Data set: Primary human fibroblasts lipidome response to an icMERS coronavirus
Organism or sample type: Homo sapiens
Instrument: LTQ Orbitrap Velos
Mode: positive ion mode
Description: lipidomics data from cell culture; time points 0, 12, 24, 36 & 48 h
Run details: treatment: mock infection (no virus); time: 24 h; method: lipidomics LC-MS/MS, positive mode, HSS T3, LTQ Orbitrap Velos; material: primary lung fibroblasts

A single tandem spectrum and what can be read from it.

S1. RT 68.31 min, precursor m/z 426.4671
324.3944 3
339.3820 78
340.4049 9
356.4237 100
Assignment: Composition C28H60NO+; not identified further. This scan alone may not settle the call.
